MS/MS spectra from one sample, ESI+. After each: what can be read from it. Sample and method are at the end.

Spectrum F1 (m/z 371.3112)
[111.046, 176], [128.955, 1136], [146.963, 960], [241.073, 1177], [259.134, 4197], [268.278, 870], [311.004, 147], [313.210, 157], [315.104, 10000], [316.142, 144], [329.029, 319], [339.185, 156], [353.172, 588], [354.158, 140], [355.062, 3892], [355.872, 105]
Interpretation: Best ion formula, uncertain: C22H43O4+. A better scan would help confirm this. Much of the strong signal is not assigned to this ion. Retention 12.4 min.

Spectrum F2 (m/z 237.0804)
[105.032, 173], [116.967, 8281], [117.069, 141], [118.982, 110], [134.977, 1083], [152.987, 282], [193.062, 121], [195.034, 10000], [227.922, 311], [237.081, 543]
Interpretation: Probably not a sample metabolite as such: calcium adduct ion, CaC8H21O3S+. Confidence 0.93. Retention 11.4 min.

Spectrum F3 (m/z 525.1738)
[141.068, 201], [147.115, 677] [C11H15+], [159.078, 143], [163.013, 124], [184.071, 1189] [C9H12O4+•], [185.075, 151], [189.161, 138], [227.044, 161], [239.044, 599] [C11H12O4P+], [295.103, 121], [337.020, 6157] [C11H15O8P2+ (loss of C14H20)], [413.050, 3687] [C17H19O8P2+ (loss of C8H16)], [469.112, 10000] [C21H27O8P2+ (loss of C4H8)], [525.173, 4817] [C25H35O8P2+ (precursor)]
Interpretation: Best ion formula, uncertain: C25H35O8P2+. Confidence 0.67. Retention 12.4 min.
Ranked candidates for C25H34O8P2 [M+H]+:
- 0.13 CC(C)(C)c1ccc(OP2(=O)OCC3(COP(=O)(Oc4ccccc4)OC3)CO2)c(C(C)(C)C)c1 (in silico)
- 0.87 other

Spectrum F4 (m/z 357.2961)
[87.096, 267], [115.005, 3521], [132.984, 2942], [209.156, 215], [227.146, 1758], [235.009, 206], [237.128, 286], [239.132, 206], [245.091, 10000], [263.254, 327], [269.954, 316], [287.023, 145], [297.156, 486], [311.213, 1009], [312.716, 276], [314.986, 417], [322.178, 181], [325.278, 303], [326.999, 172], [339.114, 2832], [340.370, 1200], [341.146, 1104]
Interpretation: Ion formula C21H41O4+; adduct and structure open. A better scan would help confirm this. Much of the strong signal is not assigned to this ion. Retention 10.8 min.

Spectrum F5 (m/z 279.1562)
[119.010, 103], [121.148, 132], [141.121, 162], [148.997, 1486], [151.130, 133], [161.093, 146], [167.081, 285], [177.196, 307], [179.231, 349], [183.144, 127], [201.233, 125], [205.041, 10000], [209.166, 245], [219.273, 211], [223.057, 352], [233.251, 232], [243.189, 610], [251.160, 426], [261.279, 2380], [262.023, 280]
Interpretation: Ion formula C16H23O4+; adduct and structure open. A better scan would help confirm this. Much of the strong signal is not assigned to this ion. Retention 12.6 min.

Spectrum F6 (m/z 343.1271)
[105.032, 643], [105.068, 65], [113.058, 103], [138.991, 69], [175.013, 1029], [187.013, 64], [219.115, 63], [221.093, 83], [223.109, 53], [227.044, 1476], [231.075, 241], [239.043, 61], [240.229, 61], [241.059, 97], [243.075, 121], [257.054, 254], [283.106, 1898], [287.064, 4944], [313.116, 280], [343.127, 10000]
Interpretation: Neutral losses: C4H8 to 287.064, C2H4O2 to 283.106. Ranked ion formulas (unconfirmed): C16H24O6P+ 0.68; C21H20NaO3+ 0.26. Top candidate: [M+H]+ of C16H23O6P. If C16H24O6P+: fragments: 313.116 C15H22O5P+, 287.064 C12H16O6P+, 283.106 C14H20O4P+, 257.054 C11H14O5P+, 231.075 C10H16O4P+, 227.044 C10H12O4P+, 175.013 C6H8O4P+, 105.032 C7H5O+. Retention 12.1 min.

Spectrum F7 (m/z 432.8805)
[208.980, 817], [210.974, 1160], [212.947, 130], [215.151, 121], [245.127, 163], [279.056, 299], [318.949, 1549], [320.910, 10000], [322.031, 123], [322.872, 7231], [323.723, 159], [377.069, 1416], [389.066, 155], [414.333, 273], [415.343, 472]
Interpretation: Likely inorganic or metal-containing ion. Confidence 0.80. Retention 12.2 min.

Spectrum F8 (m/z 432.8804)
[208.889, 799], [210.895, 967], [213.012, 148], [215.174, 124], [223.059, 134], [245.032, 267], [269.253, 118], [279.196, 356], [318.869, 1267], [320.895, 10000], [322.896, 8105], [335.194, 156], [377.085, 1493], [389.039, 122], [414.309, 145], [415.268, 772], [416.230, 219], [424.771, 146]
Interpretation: Likely inorganic or metal-containing ion. Confidence 0.80. Retention 11.0 min.

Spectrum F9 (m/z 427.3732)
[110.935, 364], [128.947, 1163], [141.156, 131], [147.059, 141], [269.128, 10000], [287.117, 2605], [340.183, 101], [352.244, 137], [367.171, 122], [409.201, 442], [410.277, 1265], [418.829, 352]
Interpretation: Ion formula C26H51O4+; adduct and structure open. A better scan would help confirm this. Much of the strong signal is not assigned to this ion. Retention 12.3 min.

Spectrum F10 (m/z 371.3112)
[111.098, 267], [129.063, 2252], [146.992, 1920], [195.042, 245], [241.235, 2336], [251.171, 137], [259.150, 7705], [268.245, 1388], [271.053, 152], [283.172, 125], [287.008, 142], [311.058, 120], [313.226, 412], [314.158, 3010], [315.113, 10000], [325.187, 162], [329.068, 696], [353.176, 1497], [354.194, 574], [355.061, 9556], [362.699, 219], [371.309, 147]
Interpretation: Best ion formula, uncertain: C22H43O4+. A better scan would help confirm this. Much of the strong signal is not assigned to this ion. Retention 11.2 min.

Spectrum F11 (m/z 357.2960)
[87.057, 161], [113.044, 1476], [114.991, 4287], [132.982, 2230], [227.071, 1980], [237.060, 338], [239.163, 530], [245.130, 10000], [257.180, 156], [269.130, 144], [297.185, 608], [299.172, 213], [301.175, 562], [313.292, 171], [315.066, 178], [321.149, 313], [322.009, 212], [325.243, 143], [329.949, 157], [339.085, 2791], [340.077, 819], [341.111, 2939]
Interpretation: Ion formula C21H41O4+; adduct and structure open. A better scan would help confirm this. Much of the strong signal is not assigned to this ion. Retention 11.9 min.

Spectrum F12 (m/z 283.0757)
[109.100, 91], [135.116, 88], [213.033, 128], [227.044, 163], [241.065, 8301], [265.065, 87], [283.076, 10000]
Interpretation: Neutral losses: C2H2O to 241.065. Ranked ion formulas (unconfirmed): C17H15O2S+ 0.59; C11H16NaO7+ 0.18. Retention 12.1 min.

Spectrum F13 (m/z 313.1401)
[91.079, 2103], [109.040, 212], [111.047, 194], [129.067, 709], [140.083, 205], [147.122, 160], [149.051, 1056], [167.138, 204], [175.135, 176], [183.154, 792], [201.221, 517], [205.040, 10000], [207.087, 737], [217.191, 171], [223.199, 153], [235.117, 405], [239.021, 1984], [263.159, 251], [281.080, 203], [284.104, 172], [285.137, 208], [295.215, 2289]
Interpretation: Best ion formula, uncertain: C19H21O4+. A better scan would help confirm this. Much of the strong signal is not assigned to this ion. Retention 11.8 min.

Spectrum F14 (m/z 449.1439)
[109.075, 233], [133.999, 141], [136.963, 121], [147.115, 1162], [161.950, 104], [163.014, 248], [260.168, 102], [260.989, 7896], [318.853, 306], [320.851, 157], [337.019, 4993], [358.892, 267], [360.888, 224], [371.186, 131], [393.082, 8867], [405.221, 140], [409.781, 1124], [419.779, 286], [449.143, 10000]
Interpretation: Neutral losses: C4H8 to 393.082. Low-mass fragments fit 147.115 C11H15+. Retention 11.6 min.

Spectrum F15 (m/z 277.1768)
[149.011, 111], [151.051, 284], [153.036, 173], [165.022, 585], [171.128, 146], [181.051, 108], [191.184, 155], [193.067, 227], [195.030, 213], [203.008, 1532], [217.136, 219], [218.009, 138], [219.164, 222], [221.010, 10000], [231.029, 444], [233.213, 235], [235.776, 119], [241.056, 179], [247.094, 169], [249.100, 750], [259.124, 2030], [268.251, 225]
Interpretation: Ion formula C17H25O3+; adduct and structure open. A better scan would help confirm this. Much of the strong signal is not assigned to this ion. Retention 11.1 min.

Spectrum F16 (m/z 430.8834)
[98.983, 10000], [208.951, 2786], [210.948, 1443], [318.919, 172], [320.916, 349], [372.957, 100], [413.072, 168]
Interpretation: Likely inorganic or metal-containing ion. Confidence 0.80. Retention 10.9 min.

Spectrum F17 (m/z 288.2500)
[106.085, 10000] [C4H12NO2+ (loss of C12H22O)], [109.100, 106], [177.065, 418], [178.069, 1064], [183.172, 119], [227.198, 3875] [C14H27O2+ (loss of C2H7NO)], [270.239, 482] [C16H32NO2+ (loss of H2O)], [288.250, 1989] [C16H34NO3+ (precursor)]
Interpretation: Likely Lauryl diethanolamide, CCCCCCCCCCCC(=O)N(CCO)CCO or a close isomer (C16H33NO3, [M+H]+). Likely class: Fatty Acyls. Confidence 0.83. Retention 11.1 min.
Ranked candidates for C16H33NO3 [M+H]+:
- 0.43 Lauryl diethanolamide, CCCCCCCCCCCC(=O)N(CCO)CCO
- 0.57 other

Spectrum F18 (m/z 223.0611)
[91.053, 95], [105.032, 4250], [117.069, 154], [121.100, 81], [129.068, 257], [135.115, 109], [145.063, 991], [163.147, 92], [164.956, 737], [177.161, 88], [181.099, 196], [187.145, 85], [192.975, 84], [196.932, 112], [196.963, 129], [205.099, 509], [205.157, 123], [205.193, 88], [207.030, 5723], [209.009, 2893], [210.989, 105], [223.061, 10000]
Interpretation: Likely siloxane background ion. Confidence 0.95. Retention 10.8 min.

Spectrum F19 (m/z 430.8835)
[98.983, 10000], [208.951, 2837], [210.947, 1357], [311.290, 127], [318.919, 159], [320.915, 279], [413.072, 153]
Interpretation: Likely inorganic or metal-containing ion. Confidence 0.80. Retention 12.0 min.

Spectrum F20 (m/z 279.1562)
[93.069, 1162] [C7H9+ (loss of C9H14O4)], [95.085, 4765] [C7H11+ (loss of C9H12O4)], [105.032, 2016] [C7H5O+ (loss of C9H18O3)], [107.084, 1213] [C8H11+ (loss of C8H12O4)], [109.100, 4016] [C8H13+ (loss of C8H10O4)], [121.100, 2243] [C9H13+ (loss of C7H10O4)], [123.115, 3176] [C9H15+ (loss of C7H8O4)], [135.115, 2422] [C10H15+ (loss of C6H8O4)], [137.130, 1642] [C10H17+ (loss of C6H6O4)], [149.022, 10000] [C8H5O3+ (loss of C8H18O)], [149.131, 1152] [C11H17+ (loss of C5H6O4)], [161.058, 1524] [C10H9O2+ (loss of C6H14O2)], [165.126, 1124] [C11H17O+ (loss of C5H6O3)], [173.131, 1064] [C13H17+ (loss of C3H6O4)], [179.032, 1582] [C9H7O4+ (loss of C7H16)], [201.043, 1422], [209.150, 1087], [219.054, 1093], [243.207, 1469], [261.182, 1566], [261.218, 4518], [262.221, 1541]
Interpretation: C16H23O4+; most likely C16H22O4 as [M+H]+. No structure assigned. Likely class: Benzene and substituted derivatives. Confidence 0.91. Retention 11.5 min.
Ranked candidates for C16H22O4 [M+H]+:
- 0.30 Dibutyl phthalate, CCCCOC(=O)c1ccccc1C(=O)OCCCC
- 0.10 Diisobutyl phthalate, CC(C)COC(=O)c1ccccc1C(=O)OCC(C)C
- 0.04 MEHP, CCCCC(CC)COC(=O)c1ccccc1C(=O)O
- 0.56 other

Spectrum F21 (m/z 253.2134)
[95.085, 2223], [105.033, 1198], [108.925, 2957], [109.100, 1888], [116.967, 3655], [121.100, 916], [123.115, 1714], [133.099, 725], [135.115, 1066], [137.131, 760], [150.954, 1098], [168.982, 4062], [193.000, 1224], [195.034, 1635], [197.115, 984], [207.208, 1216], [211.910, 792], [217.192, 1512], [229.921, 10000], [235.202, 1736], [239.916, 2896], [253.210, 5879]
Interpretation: Neutral losses: H2O to 235.202, 2 H2O to 217.192, CH2O2 to 207.208. Low-mass fragments fit 137.131 C10H17+, 135.115 C10H15+, 123.115 C9H15+, 121.100 C9H13+, 109.100 C8H13+, 95.085 C7H11+. Retention 10.9 min.

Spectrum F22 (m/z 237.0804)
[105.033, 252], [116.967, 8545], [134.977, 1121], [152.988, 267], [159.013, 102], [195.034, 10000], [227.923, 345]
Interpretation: Probably not a sample metabolite as such: calcium adduct ion, CaC8H21O3S+. Confidence 0.93. Retention 10.4 min.

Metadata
Organism: Homo sapiens
Acquired on: LTQ Orbitrap Velos
Preparation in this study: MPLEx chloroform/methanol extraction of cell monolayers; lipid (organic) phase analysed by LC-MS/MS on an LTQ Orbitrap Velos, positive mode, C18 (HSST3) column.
Strain: Calu-3
Method: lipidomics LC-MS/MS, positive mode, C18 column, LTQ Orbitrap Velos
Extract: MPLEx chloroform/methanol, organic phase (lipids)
Treatment: pandemic H1N1 influenza virus (Cal04)
Time: 24 h
Material: cultured lung cells, lipid extract
Dataset: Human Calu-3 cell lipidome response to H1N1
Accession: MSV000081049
